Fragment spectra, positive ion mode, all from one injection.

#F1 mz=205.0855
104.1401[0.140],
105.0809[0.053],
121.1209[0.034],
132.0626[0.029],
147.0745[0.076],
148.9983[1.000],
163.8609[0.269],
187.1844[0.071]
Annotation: Tentative composition C12H13O3+. This scan alone may not settle the call. Much of the strong signal is not assigned to this ion. RT = 26.0 min

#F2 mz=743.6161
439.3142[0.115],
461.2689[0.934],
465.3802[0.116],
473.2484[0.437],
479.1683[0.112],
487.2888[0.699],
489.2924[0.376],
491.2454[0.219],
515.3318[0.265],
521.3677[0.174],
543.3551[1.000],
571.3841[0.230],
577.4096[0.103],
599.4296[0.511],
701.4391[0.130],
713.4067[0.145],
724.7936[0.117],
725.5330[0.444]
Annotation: Tentative composition C45H84NaO6+. This scan alone may not settle the call. Much of the strong signal is not assigned to this ion. RT = 26.0 min

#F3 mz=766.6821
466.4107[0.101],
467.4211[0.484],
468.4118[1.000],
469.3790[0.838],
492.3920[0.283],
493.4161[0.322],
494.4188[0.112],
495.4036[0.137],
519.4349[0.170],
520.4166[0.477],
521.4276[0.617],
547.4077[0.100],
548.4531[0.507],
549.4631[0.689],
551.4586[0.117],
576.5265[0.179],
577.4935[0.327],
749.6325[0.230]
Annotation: Tentative composition C47H90NO6+. What was isolated is the M+2 isotope of that ion. RT = 26.0 min

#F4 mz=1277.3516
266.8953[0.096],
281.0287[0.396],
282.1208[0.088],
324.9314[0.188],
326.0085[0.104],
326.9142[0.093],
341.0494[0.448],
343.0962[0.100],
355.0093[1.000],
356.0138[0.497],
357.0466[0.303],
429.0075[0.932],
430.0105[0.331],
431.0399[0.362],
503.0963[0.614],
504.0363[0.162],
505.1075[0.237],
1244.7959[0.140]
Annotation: Likely siloxane background ion. This scan alone may not settle the call. RT = 26.0 min

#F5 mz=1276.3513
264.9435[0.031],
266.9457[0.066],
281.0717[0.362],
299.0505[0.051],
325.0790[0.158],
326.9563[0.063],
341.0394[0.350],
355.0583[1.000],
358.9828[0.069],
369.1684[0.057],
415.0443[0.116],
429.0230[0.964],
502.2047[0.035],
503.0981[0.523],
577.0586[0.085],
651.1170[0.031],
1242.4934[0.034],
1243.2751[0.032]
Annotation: Likely siloxane background ion. This scan alone may not settle the call. RT = 26.0 min

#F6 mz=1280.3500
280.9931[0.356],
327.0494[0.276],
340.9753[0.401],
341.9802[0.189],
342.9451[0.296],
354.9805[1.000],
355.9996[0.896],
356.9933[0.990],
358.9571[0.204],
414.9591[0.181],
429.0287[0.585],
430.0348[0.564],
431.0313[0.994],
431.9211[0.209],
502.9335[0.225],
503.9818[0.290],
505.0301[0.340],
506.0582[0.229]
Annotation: Likely siloxane background ion. This scan alone may not settle the call. RT = 26.0 min

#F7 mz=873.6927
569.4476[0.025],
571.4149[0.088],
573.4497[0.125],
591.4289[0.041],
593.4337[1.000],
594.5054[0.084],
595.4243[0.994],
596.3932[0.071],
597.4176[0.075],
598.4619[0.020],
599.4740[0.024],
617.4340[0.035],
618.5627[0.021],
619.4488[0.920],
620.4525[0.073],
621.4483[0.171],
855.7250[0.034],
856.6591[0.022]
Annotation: Tentative composition C55H94NaO6+. This scan alone may not settle the call. Much of the strong signal is not assigned to this ion. RT = 26.3 min

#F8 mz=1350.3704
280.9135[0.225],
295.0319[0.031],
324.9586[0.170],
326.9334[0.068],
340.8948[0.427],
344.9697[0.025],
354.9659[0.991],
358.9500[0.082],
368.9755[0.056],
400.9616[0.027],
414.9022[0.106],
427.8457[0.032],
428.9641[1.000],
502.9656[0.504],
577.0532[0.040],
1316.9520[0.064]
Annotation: Likely siloxane background ion. This scan alone may not settle the call. RT = 26.3 min

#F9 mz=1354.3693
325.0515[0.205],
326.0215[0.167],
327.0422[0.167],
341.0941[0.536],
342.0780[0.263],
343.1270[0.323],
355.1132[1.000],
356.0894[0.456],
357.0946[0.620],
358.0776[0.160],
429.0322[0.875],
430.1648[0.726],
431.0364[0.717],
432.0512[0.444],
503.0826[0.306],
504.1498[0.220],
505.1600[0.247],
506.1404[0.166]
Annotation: Likely siloxane background ion. This scan alone may not settle the call. RT = 26.3 min

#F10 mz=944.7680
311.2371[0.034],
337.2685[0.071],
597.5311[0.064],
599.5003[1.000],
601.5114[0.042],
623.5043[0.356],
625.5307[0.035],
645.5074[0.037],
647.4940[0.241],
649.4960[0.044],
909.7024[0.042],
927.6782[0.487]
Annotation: Tentative composition C61H102NO6+. This scan alone may not settle the call. RT = 26.4 min

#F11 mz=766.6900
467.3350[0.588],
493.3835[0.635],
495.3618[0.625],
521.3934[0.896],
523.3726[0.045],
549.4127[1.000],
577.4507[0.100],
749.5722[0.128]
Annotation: The ion is C47H92NO6+. This scan alone may not settle the call. Much of the strong signal is not assigned to this ion. RT = 26.5 min

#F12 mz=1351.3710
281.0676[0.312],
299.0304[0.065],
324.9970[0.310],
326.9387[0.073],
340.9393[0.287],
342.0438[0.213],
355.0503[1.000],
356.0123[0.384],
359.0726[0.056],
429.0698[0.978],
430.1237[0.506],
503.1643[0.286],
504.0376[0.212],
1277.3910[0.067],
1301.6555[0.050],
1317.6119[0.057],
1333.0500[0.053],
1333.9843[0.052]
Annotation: Likely siloxane background ion. This scan alone may not settle the call. RT = 26.5 min

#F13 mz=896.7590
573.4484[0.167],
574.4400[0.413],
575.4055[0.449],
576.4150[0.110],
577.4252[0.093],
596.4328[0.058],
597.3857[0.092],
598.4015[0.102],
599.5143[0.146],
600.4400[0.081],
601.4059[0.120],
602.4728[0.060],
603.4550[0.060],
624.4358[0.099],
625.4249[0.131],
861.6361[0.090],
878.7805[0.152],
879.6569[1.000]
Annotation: Tentative composition C57H100NO6+. What was isolated is the M+2 isotope of that ion. RT = 26.5 min

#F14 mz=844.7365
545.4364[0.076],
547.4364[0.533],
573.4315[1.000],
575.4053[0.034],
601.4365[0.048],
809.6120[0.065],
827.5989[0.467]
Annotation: Tentative composition C53H98NO6+. Much of the strong signal is not assigned to this ion. RT = 26.6 min

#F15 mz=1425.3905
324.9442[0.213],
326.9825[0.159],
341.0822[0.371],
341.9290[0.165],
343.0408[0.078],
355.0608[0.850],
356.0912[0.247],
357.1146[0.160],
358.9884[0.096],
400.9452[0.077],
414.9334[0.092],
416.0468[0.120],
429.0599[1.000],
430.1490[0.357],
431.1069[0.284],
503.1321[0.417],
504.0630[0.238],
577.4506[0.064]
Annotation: Likely siloxane background ion. This scan alone may not settle the call. RT = 26.6 min

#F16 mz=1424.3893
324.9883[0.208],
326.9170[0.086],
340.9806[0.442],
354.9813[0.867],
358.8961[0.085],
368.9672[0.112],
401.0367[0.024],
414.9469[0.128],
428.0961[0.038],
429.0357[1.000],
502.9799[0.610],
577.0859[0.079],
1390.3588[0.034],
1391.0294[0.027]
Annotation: Likely siloxane background ion. This scan alone may not settle the call. RT = 26.6 min

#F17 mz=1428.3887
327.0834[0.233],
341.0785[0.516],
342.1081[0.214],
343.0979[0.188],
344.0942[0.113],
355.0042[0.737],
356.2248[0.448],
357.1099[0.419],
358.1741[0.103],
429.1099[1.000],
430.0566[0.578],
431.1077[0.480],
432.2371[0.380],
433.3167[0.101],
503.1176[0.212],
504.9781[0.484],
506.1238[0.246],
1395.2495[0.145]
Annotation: Likely siloxane background ion. This scan alone may not settle the call. RT = 26.6 min

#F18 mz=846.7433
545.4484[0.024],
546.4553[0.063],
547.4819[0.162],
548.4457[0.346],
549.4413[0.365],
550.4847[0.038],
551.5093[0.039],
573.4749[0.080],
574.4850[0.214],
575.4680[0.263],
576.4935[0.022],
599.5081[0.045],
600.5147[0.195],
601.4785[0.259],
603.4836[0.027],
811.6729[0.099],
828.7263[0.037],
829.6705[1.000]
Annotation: Tentative composition C53H98NO6+. What was isolated is the M+2 isotope of that ion. RT = 26.7 min

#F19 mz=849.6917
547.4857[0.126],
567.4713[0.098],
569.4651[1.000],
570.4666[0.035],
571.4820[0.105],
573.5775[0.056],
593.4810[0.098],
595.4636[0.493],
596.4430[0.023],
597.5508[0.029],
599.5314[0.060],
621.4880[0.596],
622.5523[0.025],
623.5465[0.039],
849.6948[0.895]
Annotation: The ion is C53H94NaO6+. This scan alone may not settle the call. RT = 26.7 min

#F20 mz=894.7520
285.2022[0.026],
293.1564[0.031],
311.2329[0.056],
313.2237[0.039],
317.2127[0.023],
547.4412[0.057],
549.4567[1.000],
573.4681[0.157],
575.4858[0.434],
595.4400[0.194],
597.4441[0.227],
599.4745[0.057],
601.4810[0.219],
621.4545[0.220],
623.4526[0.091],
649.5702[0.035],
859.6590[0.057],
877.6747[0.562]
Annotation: Tentative composition C57H100NO6+. RT = 26.7 min

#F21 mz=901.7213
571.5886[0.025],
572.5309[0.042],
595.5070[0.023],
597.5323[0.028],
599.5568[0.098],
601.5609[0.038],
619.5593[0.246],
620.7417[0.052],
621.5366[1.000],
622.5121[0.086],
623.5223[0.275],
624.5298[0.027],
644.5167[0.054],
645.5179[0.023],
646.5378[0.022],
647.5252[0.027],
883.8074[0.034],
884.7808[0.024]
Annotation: Tentative composition C57H98NaO6+. RT = 26.8 min.
Assigned peaks: 599.5568 C44H71+

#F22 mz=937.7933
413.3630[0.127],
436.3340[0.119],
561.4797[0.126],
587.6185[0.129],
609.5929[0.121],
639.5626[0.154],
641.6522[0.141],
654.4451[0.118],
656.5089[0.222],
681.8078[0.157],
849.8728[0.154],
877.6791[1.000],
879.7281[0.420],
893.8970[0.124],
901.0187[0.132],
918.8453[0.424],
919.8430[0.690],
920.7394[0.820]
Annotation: Tentative composition C59H105N2O6+. Another ion of the same compound would help confirm this. RT = 26.8 min

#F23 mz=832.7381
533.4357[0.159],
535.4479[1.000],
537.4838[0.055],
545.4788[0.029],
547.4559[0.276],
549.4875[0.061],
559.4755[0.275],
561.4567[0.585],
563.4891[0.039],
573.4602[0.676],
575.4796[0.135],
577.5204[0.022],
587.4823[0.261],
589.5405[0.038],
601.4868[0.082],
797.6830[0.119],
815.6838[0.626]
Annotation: The ion is C52H98NO6+. This scan alone may not settle the call. Much of the strong signal is not assigned to this ion. RT = 26.9 min

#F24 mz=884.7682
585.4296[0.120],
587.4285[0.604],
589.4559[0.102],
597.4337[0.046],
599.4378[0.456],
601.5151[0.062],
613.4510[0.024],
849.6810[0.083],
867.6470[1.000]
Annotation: Tentative composition C56H102NO6+. Much of the strong signal is not assigned to this ion. RT = 27.0 min

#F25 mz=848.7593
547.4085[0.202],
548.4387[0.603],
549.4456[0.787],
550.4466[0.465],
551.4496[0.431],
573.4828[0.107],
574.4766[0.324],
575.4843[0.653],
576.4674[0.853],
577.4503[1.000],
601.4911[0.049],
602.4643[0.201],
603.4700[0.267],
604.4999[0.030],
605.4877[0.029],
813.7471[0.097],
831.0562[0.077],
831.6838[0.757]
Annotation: Tentative composition C53H100NO6+. What was isolated is the M+2 isotope of that ion. RT = 27.1 min

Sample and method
Species: Homo sapiens
Acquired on: LTQ Velos ETD
Method: LC-MS/MS lipidomics positive mode
Material: blood plasma
Clinical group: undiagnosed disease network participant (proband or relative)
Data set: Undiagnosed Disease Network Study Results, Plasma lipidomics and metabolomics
